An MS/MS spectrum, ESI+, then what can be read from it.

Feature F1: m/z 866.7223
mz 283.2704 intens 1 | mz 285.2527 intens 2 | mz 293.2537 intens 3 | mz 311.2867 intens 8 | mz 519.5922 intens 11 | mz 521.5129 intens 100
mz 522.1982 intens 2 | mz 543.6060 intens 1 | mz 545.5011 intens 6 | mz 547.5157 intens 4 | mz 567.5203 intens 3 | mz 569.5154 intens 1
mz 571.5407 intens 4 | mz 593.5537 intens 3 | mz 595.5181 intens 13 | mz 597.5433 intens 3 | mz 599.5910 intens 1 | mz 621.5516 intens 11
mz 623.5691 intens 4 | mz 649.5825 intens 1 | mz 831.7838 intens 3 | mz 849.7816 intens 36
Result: The ion is C55H96NO6+. A better scan would help confirm this. RT = 26.4 min

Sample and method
Organism or sample type: Homo sapiens
Acquired on: LTQ Orbitrap Velos
Preparation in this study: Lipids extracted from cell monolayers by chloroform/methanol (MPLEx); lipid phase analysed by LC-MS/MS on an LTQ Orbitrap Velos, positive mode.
Extract: chloroform/methanol lipid phase (MPLEx)
Time: 24 h
Treatment: mock infection (no virus)
Method: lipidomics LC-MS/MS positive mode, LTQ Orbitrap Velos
Material: hepatocarcinoma cell line cells
Dataset: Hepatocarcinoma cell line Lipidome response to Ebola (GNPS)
Keywords: omics, lipidomics, Ebola
Accession: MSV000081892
